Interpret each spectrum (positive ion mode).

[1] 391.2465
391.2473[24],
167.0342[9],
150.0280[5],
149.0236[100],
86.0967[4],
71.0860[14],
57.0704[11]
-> Ion formula probably C21H36NaO5+. This scan alone may not settle the call. (p = 0.79). Elutes at 211 s.
Annotated peaks: 57.0704 C4H9+; 71.0860 C5H11+; 149.0236 C8H5O3+; 167.0342 C8H7O4+; 391.2473 C21H36NaO5+ (precursor)

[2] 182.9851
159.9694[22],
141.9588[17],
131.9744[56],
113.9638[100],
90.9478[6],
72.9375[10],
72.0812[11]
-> Reads as inorganic or metal-containing ion. (p = 0.80). Elutes at 213 s.

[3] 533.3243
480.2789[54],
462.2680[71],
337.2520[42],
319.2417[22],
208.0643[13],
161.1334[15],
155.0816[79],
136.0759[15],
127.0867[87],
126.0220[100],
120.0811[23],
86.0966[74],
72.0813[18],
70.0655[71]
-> Likely formula C26H45NO7S ([M+NH4]+, ion C26H49N2O7S+). Likely class: Steroids and steroid derivatives. (p = 0.96). Elutes at 215 s.
Annotated peaks: 70.0655 C4H8N+; 72.0813 C4H10N+; 86.0966 C5H12N+; 120.0811 C8H10N+; 126.0220 C2H8NO3S+; 127.0867 C6H11N2O+; 136.0759 C8H10NO+; 155.0816 C7H11N2O2+; 161.1334 C12H17+; 208.0643 C7H14NO4S+; 462.2680 C26H40NO4S+ (loss of H9NO3); 480.2789 C26H42NO5S+ (loss of 2 H2O + NH3)
Chance of each structure for C26H45NO7S [M+NH4]+: CC(CCC(=O)NCCS(=O)(=O)O)C1CCC2C3(O)CCC4CC(O)CCC4(C)C3CC(O)C12C (0.07); taurohyocholic acid, CC(CCC(=O)NCCS(=O)(=O)O)C1CCC2C3C(O)C(O)C4CC(O)CCC4(C)C3CCC12C (0.03); something else (0.90)

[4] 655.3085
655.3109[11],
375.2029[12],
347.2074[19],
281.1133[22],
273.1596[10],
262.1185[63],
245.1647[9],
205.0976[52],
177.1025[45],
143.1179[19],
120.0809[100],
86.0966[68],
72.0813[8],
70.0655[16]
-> Tentatively CC(C)CC(NC(=O)CNC(=O)C(Cc1ccccc1)NC(=O)CN)C(=O)NC(Cc1ccccc1)C(=O)NC(CC(=O)O)C(=O)O or a related isomer (C32H42N6O9, [M+H]+). Likely class: Polypeptides. (p = 0.52). Elutes at 219 s.
Annotated peaks: 70.0655 C4H8N+; 72.0813 C4H10N+; 86.0966 C5H12N+; 120.0809 C8H10N+; 143.1179 C7H15N2O+; 177.1025 C10H13N2O+; 205.0976 C11H13N2O2+; 245.1647 C15H21N2O+; 262.1185 C13H16N3O3+; 273.1596 C16H21N2O2+; 281.1133 C13H17N2O5+; 655.3109 C32H43N6O9+ (precursor)
Chance of each structure for C32H42N6O9 [M+H]+: CC(C)CC(NC(=O)CNC(=O)C(Cc1ccccc1)NC(=O)CN)C(=O)NC(Cc1ccccc1)C(=O)NC(CC(=O)O)C(=O)O (0.35); CCC(C)C(NC(=O)CNC(=O)C(Cc1ccccc1)NC(=O)CN)C(=O)NC(Cc1ccccc1)C(=O)NC(CC(=O)O)C(=O)O (in silico) (0.03); something else (0.62)

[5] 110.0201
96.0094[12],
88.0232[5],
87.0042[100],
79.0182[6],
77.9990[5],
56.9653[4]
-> Probably not a sample metabolite as such: magnesium adduct ion, MgC2H4N3O+. (p = 0.92). Elutes at 224 s.

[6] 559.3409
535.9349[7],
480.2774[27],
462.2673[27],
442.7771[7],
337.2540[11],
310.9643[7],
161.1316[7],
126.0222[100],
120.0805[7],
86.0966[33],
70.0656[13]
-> Ion formula probably C28H51N2O7S+. This scan alone may not settle the call. (p = 0.59). Elutes at 225 s.
Annotated peaks: 70.0656 C4H8N+; 86.0966 C5H12N+; 120.0805 C8H10N+; 126.0222 C2H8NO3S+; 462.2673 C26H40NO4S+ (loss of C2H11NO3); 480.2774 C26H42NO5S+ (loss of C2H9NO2)

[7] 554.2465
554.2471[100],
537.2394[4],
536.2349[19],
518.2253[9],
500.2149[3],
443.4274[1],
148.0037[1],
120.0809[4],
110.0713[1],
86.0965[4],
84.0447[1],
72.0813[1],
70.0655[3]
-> Mass differences fit 2 H2O to 518.2253, 3 H2O to 500.2149. Low-mass fragments fit 120.0809 C8H10N+, 86.0965 C5H12N+, 70.0655 C4H8N+. Possible markers: 120.0809 (phenylalanine immonium), 86.0965 (leucine or isoleucine immonium), 70.0655 (proline immonium). No confident formula. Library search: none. Elutes at 226 s.

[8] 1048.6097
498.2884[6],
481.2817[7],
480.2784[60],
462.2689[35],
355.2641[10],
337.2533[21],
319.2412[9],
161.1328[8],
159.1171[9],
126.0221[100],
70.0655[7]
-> Low-mass fragments fit 161.1328 C12H17+, 159.1171 C12H15+, 70.0655 C4H8N+. No confident formula. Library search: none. Elutes at 226 s.

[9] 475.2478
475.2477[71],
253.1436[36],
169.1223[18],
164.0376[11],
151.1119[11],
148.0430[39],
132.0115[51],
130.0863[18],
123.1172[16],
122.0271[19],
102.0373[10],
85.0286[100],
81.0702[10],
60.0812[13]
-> Likely formula C22H38N2O7S ([M+H]+, ion C22H39N2O7S+). This scan alone may not settle the call. (p = 0.73). Elutes at 227 s.
Annotated peaks: 60.0812 C3H10N+; 81.0702 C6H9+; 85.0286 C4H5O2+; 102.0373 C4H8NS+; 122.0271 C3H8NO2S+; 123.1172 C9H15+; 130.0863 C6H12NO2+; 132.0115 C4H6NO2S+; 148.0430 C5H10NO2S+; 151.1119 C10H15O+; 164.0376 C5H10NO3S+; 169.1223 C10H17O2+; 253.1436 C14H21O4+; 475.2477 C22H39N2O7S+ (precursor)
Chance of each structure for C22H38N2O7S [M+H]+: CCCCCC=CC(CC(=O)OC(CC(=O)[O-])C[N+](C)(C)C)SCC(NC(C)=O)C(=O)O (in silico) (0.11); something else (0.89)

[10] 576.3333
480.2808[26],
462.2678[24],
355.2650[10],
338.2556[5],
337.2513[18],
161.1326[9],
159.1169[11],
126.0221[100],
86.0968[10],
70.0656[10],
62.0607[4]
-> Low-mass fragments fit 161.1326 C12H17+, 159.1169 C12H15+, 86.0968 C5H12N+, 70.0656 C4H8N+. No confident formula. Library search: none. Elutes at 227 s.

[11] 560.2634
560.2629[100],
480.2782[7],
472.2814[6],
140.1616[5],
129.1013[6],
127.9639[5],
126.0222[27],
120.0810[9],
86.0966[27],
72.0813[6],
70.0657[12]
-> Low-mass fragments fit 120.0810 C8H10N+, 86.0966 C5H12N+, 72.0813 C4H10N+, 70.0657 C4H8N+. Possible markers: 120.0810 (phenylalanine immonium), 86.0966 (leucine or isoleucine immonium), 70.0657 (proline immonium). No confident formula. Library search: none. Elutes at 229 s.

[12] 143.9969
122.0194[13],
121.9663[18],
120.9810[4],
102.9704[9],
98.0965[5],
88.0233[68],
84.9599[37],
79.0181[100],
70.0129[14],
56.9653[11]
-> Reads as inorganic or metal-containing ion. This scan alone may not settle the call. (p = 0.78). Elutes at 229 s.

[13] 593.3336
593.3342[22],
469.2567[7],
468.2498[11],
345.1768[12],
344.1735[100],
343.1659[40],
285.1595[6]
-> Likely formula C33H44N4O6 ([M+H]+, ion C33H45N4O6+). Likely class: Tetrapyrroles and derivatives. (p = 0.74). Elutes at 229 s.
Annotated peaks: 285.1595 C17H21N2O2+; 343.1659 C19H23N2O4+; 344.1735 C19H24N2O4+•; 468.2498 C26H34N3O5+; 593.3342 C33H45N4O6+ (precursor)
Chance of each structure for C33H44N4O6 [M+H]+: CCC1=C(C)C(Cc2[nH]c(C=C3N=C(CC4NC(=O)C(C)C4CC)C(C)=C3CCC(=O)O)c(CCC(=O)O)c2C)NC1=O (in silico) (0.16); something else (0.84)

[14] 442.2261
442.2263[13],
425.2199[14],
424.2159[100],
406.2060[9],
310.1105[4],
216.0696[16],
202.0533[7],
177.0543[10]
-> Mass differences fit H2O to 424.2159. Ranked ion formulas (unconfirmed): C22H36NO6S+ 0.74. Assuming C22H36NO6S+: fragments: 424.2159 C22H34NO5S+, 406.2060 C22H32NO4S+, 310.1105 C15H20NO4S+, 216.0696 C9H14NO3S+, 202.0533 C8H12NO3S+, 177.0543 C10H9O3+. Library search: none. Elutes at 230 s.

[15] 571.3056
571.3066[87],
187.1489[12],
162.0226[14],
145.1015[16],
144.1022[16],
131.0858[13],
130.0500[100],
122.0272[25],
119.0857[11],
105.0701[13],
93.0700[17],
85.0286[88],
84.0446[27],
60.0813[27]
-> Low-mass fragments fit 145.1015 C11H13+, 144.1022 C7H14NO2+, 131.0858 C10H11+, 130.0500 C5H8NO3+, 119.0857 C9H11+, 105.0701 C8H9+, 93.0700 C7H9+, 85.0286 C4H5O2+, 84.0446 C4H6NO+, 60.0813 C3H10N+. Possible markers: 85.0286 (the acylcarnitine marker), 84.0446 (glutamate or glutamine fragment). Ranked ion formulas (unconfirmed): C28H47N2O8S+ 0.12. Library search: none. Elutes at 231 s.

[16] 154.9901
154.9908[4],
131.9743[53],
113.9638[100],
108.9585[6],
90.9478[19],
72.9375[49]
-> Reads as inorganic or metal-containing ion. (p = 0.80). Elutes at 232 s.

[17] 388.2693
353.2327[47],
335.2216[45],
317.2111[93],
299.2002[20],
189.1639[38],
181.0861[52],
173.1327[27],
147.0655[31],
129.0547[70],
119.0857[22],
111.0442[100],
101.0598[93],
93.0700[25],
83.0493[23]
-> Tentatively 6-keto-PGF1a, CCCCCC(O)C=CC1C(O)CC(O)C1CC(=O)CCCCC(=O)O (C20H34O6, [M+NH4]+). Likely class: Fatty Acyls. (p = 0.60). Elutes at 232 s.
Annotated peaks: 83.0493 C5H7O+; 93.0700 C7H9+; 101.0598 C5H9O2+; 111.0442 C6H7O2+; 119.0857 C9H11+; 129.0547 C6H9O3+; 147.0655 C6H11O4+; 173.1327 C13H17+; 181.0861 C10H13O3+; 189.1639 C14H21+; 299.2002 C20H27O2+ (loss of H11NO4); 317.2111 C20H29O3+ (loss of H9NO3); 335.2216 C20H31O4+ (loss of 2 H2O + NH3); 353.2327 C20H33O5+ (loss of H2O + NH3)
Chance of each structure for C20H34O6 [M+NH4]+: 6-keto-PGF1a, CCCCCC(O)C=CC1C(O)CC(O)C1CC(=O)CCCCC(=O)O (0.60); CCCCCC(O)C=CC1C(O)CC2OC(C(O)CCCC(=O)O)CC21 (0.05); CCCCCC=CCC(O)C=CC(O)C1CC(O)C(CCCC(=O)O)O1 (0.04); something else (0.31)

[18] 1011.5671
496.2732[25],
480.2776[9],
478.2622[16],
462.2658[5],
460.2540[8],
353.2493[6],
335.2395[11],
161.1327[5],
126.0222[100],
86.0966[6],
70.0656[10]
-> Low-mass fragments fit 161.1327 C12H17+, 86.0966 C5H12N+, 70.0656 C4H8N+. No confident formula. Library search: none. Elutes at 234 s.

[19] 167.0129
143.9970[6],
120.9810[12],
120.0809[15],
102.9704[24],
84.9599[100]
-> Probably not a sample metabolite as such: calcium adduct ion, CaC5H7N2O2+. (p = 0.86). Elutes at 235 s.

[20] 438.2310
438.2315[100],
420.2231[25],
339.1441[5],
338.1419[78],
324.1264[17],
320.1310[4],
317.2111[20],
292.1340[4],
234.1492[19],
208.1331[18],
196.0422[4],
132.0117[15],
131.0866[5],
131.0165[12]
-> Ion formula probably C23H36NO5S+. This scan alone may not settle the call. (p = 0.68). Elutes at 236 s.
Annotated peaks: 131.0165 C5H7O2S+; 131.0866 C10H11+; 132.0117 C4H6NO2S+; 196.0422 C9H10NO2S+; 208.1331 C12H18NO2+; 234.1492 C14H20NO2+; 317.2111 C20H29O3+; 320.1310 C17H22NO3S+; 324.1264 C16H22NO4S+; 338.1419 C17H24NO4S+; 438.2315 C23H36NO5S+ (precursor)

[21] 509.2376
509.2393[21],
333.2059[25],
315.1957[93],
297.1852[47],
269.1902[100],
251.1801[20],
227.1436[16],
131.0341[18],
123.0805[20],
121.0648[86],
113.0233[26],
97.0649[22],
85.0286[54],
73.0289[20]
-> Likely formula C26H36O10 ([M+H]+, ion C26H37O10+). (p = 0.83). Elutes at 237 s.
Annotated peaks: 73.0289 C3H5O2+; 85.0286 C4H5O2+; 97.0649 C6H9O+; 113.0233 C5H5O3+; 121.0648 C8H9O+; 123.0805 C8H11O+; 131.0341 C5H7O4+; 227.1436 C16H19O+; 251.1801 C19H23+; 269.1902 C19H25O+; 297.1852 C20H25O2+; 315.1957 C20H27O3+; 333.2059 C20H29O4+; 509.2393 C26H37O10+ (precursor)

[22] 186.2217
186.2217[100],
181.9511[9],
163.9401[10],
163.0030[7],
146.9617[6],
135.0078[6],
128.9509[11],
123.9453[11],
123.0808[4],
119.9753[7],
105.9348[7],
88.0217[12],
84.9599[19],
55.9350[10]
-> Ion formula probably C12H28N+. This spectrum alone may not be enough to confirm it. Elutes at 238 s.

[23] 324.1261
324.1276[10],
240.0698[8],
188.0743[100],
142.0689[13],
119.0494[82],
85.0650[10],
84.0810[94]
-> Ranked ion formulas (unconfirmed): C16H22NO4S+ 0.86. Top candidate: [M+H]+ of C16H21NO4S. Assuming C16H22NO4S+: fragment formulas: 240.0698 C11H14NO3S+, 188.0743 C8H14NO2S+, 142.0689 C7H12NS+, 119.0494 C8H7O+, 85.0650 C5H9O+, 84.0810 C5H10N+. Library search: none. Elutes at 238 s.

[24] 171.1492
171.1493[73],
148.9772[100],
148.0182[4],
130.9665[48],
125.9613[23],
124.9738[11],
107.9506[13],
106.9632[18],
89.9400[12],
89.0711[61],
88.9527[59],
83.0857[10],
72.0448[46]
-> Ion formula probably C9H19N2O+. Some main peaks are unassigned, so the spectrum may be mixed. Elutes at 239 s.

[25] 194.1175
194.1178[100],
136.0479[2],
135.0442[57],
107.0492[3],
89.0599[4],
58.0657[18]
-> Tentatively (4-carboxyphenyl)methyl-trimethylazanium, C[N+](C)(C)Cc1ccc(C(=O)O)cc1 (C11H16NO2, [M]+). (p = 0.58). Elutes at 240 s.
Annotated peaks: 58.0657 C3H8N+; 107.0492 C7H7O+ (loss of C4H9NO); 135.0442 C8H7O2+ (loss of C3H9N); 194.1178 C11H16NO2+ (precursor)
Chance of each structure for C11H16NO2 [M]+: (4-carboxyphenyl)methyl-trimethylazanium, C[N+](C)(C)Cc1ccc(C(=O)O)cc1 (0.58); (3-carboxyphenyl)methyl-trimethylazanium, C[N+](C)(C)Cc1cccc(C(=O)O)c1 (0.06); something else (0.36)

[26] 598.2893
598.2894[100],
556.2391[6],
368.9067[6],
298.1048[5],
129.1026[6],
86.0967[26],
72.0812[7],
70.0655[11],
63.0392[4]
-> Ion formula probably C31H36N9O4+. (p = 0.59). Elutes at 243 s.
Annotated peaks: 70.0655 C4H8N+; 72.0812 C4H10N+; 86.0967 C5H12N+; 129.1026 C6H13N2O+; 298.1048 C13H12N7O2+; 598.2894 C31H36N9O4+ (precursor)
Chance of each structure for C31H35N9O4 [M+H]+: C=CC(=O)Nc1cc(Nc2ncc(C(=O)O)c(Nc3ccccc3-c3ccn(C)n3)n2)c(OC)cc1N1CCC(N(C)C)C1 (0.22); something else (0.78)

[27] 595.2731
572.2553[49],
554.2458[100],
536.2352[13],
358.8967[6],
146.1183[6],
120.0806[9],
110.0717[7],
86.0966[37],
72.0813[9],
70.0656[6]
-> Low-mass fragments fit 146.1183 C7H16NO2+, 120.0806 C8H10N+, 110.0717 C5H8N3+, 86.0966 C5H12N+, 72.0813 C4H10N+, 70.0656 C4H8N+. Possible markers: 86.0966 (leucine or isoleucine immonium). No confident formula. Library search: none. Elutes at 244 s.

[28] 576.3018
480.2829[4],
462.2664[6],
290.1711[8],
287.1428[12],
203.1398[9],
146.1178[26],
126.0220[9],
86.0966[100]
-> Low-mass fragments fit 146.1178 C7H16NO2+, 86.0966 C5H12N+. Possible markers: 86.0966 (leucine or isoleucine immonium). No confident formula. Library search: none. Elutes at 244 s.

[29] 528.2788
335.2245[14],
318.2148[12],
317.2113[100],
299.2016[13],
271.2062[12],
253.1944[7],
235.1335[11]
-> Ion formula probably C26H42NO10+. (p = 0.62). Elutes at 244 s.
Annotated peaks: 235.1335 C14H19O3+; 253.1944 C19H25+; 271.2062 C19H27O+; 299.2016 C20H27O2+; 317.2113 C20H29O3+; 335.2245 C23H29NO+•
